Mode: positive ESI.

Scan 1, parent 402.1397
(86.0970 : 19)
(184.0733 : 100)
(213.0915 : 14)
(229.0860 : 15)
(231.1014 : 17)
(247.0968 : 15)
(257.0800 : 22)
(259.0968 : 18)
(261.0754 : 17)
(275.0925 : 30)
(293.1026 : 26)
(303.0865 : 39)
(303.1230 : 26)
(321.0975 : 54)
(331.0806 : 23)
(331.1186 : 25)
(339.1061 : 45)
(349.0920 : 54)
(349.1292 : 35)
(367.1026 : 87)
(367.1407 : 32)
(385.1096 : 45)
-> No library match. Formula: undetermined. Losses from the precursor: H2O + NH3 to 367.1026. Small ions: 86.0970 C5H12N+. tR 138 s.

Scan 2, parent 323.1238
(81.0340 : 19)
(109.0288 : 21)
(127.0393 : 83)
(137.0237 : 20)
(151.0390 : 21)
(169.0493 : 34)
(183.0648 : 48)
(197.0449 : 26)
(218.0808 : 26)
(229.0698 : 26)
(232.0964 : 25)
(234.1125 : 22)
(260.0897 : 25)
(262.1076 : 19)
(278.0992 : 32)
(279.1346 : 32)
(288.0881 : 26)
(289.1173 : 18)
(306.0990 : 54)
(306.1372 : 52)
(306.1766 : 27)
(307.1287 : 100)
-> Tentative composition C15H19N2O6+. Confidence 0.77. tR 139 s.
Peaks: 81.0340 C5H5O+; 109.0288 C6H5O2+; 127.0393 C6H7O3+; 137.0237 C7H5O3+; 151.0390 C8H7O3+; 169.0493 C8H9O4+; 183.0648 C9H11O4+; 197.0449 C9H9O5+; 218.0808 C12H12NO3+; 234.1125 C13H16NO3+ (C2H3NO3 lost); 262.1076 C14H16NO4+ (CH3NO2 lost); 279.1346 C14H19N2O4+ (CO2 lost); 288.0881 C15H14NO5+ (H2O + NH3 lost); 306.0990 C15H16NO6+ (NH3 lost)

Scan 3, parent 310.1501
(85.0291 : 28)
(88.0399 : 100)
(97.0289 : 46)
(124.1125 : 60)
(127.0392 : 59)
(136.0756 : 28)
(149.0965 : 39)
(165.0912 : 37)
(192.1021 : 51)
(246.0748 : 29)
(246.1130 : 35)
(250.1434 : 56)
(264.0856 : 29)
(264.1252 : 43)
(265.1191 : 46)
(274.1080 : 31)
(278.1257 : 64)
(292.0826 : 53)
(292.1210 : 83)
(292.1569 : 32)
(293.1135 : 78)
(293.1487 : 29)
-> Tentative composition C12H24NO8+. A better scan would help confirm this. Confidence 0.68. tR 139 s.
Peaks: 85.0291 C4H5O2+; 97.0289 C5H5O2+; 127.0392 C6H7O3+; 149.0965 C10H13O+; 165.0912 C10H13O2+; 192.1021 C11H14NO2+; 246.0748 C10H14O7+•

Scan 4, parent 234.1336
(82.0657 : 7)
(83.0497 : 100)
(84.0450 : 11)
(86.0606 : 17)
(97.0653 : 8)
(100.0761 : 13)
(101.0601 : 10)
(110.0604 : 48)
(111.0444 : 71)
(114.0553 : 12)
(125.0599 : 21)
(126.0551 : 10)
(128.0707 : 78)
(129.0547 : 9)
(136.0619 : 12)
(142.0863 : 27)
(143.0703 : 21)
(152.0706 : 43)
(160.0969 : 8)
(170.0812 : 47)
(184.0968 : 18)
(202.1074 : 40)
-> Tentatively N-(4-hydroxy-2,5-dimethoxy-6-methyloxan-3-yl)acetamide, COC1OC(C)C(OC)C(O)C1NC(C)=O or a related isomer (C10H19NO5, [M+H]+). Likely class: Organooxygen compounds. Confidence 0.50. tR 141 s.
Peaks: 82.0657 C5H8N+; 83.0497 C5H7O+; 84.0450 C4H6NO+; 86.0606 C4H8NO+; 97.0653 C6H9O+; 100.0761 C5H10NO+; 101.0601 C5H9O2+; 110.0604 C6H8NO+; 111.0444 C6H7O2+; 114.0553 C5H8NO2+; 125.0599 C7H9O2+; 126.0551 C6H8NO2+; 128.0707 C6H10NO2+; 129.0547 C6H9O3+; 142.0863 C7H12NO2+ (C3H8O3 lost); 143.0703 C7H11O3+ (C3H9NO2 lost); 152.0706 C8H10NO2+ (C2H10O3 lost); 160.0969 C7H14NO3+ (C3H6O2 lost); 170.0812 C8H12NO3+ (C2H8O2 lost); 184.0968 C9H14NO3+ (CH6O2 lost); 202.1074 C9H16NO4+ (CH4O lost)

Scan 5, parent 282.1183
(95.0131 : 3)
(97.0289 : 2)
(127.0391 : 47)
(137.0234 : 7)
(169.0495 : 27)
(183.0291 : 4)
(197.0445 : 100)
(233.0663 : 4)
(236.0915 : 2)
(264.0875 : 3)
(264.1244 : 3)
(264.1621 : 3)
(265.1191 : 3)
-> Likely formula C10H16O8 ([M+NH4]+, ion C10H20NO8+). Confidence 0.88. tR 141 s.
Peaks: 127.0391 C6H7O3+; 137.0234 C7H5O3+; 169.0495 C8H9O4+; 197.0445 C9H9O5+ (CH11NO3 lost)

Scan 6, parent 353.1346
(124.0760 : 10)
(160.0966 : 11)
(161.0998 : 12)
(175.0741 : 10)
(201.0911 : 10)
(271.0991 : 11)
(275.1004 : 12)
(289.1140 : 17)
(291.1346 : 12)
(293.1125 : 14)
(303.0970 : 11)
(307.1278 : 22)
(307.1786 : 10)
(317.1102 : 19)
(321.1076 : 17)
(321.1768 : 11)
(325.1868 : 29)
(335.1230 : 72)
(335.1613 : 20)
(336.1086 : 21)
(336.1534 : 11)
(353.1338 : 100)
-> Tentative composition C16H21N2O7+. tR 142 s.

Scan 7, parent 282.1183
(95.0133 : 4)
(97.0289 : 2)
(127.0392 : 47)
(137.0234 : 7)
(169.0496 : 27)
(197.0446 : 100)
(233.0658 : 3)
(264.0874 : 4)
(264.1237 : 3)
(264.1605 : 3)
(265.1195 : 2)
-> Likely formula C10H16O8 ([M+NH4]+, ion C10H20NO8+). Confidence 0.89. tR 147 s.
Peaks: 127.0392 C6H7O3+; 137.0234 C7H5O3+; 169.0496 C8H9O4+; 197.0446 C9H9O5+ (CH11NO3 lost)

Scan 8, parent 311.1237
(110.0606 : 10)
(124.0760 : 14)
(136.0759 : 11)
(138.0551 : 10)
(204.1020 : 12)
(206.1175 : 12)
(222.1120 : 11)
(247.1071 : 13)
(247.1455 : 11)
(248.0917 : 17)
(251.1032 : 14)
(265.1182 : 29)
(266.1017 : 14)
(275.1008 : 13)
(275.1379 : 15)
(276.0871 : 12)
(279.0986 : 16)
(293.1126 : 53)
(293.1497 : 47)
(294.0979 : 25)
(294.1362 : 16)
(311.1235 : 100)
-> Composition C14H19N2O6+; not identified further. Confidence 1.00. tR 147 s.
Peaks: 110.0606 C6H8NO+; 124.0760 C7H10NO+; 136.0759 C8H10NO+; 138.0551 C7H8NO2+; 204.1020 C12H14NO2+; 206.1175 C12H16NO2+; 248.0917 C13H14NO4+ (CH5NO2 lost); 251.1032 C12H15N2O4+ (C2H4O2 lost); 265.1182 C13H17N2O4+ (CH2O2 lost); 276.0871 C14H14NO5+ (H2O + NH3 lost); 279.0986 C13H15N2O5+ (CH4O lost); 294.0979 C14H16NO6+ (NH3 lost); 311.1235 C14H19N2O6+ (precursor)

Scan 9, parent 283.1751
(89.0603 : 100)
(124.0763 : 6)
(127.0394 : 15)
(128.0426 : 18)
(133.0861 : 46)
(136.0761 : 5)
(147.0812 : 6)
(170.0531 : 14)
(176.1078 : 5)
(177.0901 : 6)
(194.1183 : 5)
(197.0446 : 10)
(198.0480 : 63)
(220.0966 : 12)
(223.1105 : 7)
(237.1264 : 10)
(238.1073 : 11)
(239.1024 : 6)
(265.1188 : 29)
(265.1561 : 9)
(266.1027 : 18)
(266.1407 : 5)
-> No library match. Formula: undetermined. Small ions: 136.0761 C8H10NO+, 133.0861 C6H13O3+, 124.0763 C7H10NO+, 89.0603 C4H9O2+. Often a marker: 133.0861 (polyethylene glycol unit), 89.0603 (polyethylene glycol unit); isomers are possible. tR 148 s.

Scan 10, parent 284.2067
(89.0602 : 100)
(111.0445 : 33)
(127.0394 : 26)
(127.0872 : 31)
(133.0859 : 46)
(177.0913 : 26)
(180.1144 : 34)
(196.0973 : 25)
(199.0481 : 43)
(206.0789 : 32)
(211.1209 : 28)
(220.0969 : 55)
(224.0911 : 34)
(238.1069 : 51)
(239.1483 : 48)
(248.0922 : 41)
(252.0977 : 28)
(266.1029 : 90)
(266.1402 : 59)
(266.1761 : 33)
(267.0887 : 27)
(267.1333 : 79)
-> Composition C12H30NO6+; not identified further. A better scan would help confirm this. tR 149 s.

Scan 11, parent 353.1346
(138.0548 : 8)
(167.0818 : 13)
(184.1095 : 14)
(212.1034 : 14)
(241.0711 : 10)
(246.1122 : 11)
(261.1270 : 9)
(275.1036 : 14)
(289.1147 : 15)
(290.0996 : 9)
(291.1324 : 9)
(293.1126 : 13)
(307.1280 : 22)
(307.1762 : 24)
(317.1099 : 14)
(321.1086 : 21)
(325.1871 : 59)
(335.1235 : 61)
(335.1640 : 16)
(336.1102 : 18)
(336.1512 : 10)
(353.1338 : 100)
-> Tentative composition C16H21N2O7+. tR 150 s.

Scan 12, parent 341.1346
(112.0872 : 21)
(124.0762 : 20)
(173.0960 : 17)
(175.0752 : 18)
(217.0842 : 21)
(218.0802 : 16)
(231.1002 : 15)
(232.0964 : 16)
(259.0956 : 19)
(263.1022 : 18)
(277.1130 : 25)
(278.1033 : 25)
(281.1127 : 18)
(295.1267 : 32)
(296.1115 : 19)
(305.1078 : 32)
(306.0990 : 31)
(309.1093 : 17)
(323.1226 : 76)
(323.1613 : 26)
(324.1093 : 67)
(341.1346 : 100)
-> Composition C15H21N2O7+; not identified further. This ion alone may not settle the call. Confidence 0.95. tR 151 s.
Peaks: 124.0762 C7H10NO+; 173.0960 C12H13O+; 175.0752 C11H11O2+; 278.1033 C14H16NO5+ (CH5NO2 lost); 306.0990 C15H16NO6+ (H2O + NH3 lost); 309.1093 C14H17N2O6+ (CH4O lost); 324.1093 C15H18NO7+ (NH3 lost); 341.1346 C15H21N2O7+ (precursor)

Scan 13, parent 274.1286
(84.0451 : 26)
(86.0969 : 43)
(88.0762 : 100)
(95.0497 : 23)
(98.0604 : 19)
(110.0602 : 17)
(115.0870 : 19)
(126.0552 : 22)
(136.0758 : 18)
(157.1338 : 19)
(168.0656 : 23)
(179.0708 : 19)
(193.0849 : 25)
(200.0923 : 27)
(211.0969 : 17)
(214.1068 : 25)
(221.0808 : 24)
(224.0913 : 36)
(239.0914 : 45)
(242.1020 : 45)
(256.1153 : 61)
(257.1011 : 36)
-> Tentative composition C12H20NO6+. Confidence 0.90. tR 151 s.
Peaks: 84.0451 C4H6NO+; 86.0969 C5H12N+; 88.0762 C4H10NO+; 95.0497 C6H7O+; 98.0604 C5H8NO+; 110.0602 C6H8NO+; 126.0552 C6H8NO2+; 136.0758 C8H10NO+; 168.0656 C8H10NO3+; 179.0708 C10H11O3+ (C2H9NO3 lost); 200.0923 C9H14NO4+ (C3H6O2 lost); 211.0969 C11H15O4+ (CH5NO2 lost); 221.0808 C12H13O4+ (2 H2O + NH3 lost); 239.0914 C12H15O5+ (H2O + NH3 lost); 242.1020 C11H16NO5+ (CH4O lost)

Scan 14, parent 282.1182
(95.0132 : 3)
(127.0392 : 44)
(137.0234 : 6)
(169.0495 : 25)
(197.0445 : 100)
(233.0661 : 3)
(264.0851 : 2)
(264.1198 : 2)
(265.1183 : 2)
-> Likely formula C10H16O8 ([M+NH4]+, ion C10H20NO8+). Confidence 0.89. tR 153 s.
Peaks: 127.0392 C6H7O3+; 137.0234 C7H5O3+; 169.0495 C8H9O4+; 197.0445 C9H9O5+ (CH11NO3 lost)

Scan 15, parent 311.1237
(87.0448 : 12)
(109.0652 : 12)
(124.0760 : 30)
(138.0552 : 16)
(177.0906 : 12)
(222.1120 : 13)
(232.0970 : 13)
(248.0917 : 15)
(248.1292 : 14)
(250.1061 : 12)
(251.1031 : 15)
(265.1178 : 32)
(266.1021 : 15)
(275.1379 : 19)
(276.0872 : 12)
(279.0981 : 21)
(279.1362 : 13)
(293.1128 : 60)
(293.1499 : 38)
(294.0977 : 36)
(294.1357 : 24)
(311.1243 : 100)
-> Composition C14H19N2O6+; not identified further. Confidence 1.00. tR 155 s.
Peaks: 87.0448 C4H7O2+; 109.0652 C7H9O+; 124.0760 C7H10NO+; 138.0552 C7H8NO2+; 177.0906 C11H13O2+; 232.0970 C13H14NO3+ (CH5NO3 lost); 248.0917 C13H14NO4+ (CH5NO2 lost); 251.1031 C12H15N2O4+ (C2H4O2 lost); 266.1021 C13H16NO5+ (CH3NO lost); 276.0872 C14H14NO5+ (H2O + NH3 lost); 279.0981 C13H15N2O5+ (CH4O lost); 294.0977 C14H16NO6+ (NH3 lost); 311.1243 C14H19N2O6+ (precursor)

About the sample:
Source given for the study: environmental samples
Instrument: Q Exactive
Preparation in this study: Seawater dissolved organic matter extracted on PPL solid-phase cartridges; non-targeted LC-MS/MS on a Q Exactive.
Extract: PPL solid-phase extraction
Setting: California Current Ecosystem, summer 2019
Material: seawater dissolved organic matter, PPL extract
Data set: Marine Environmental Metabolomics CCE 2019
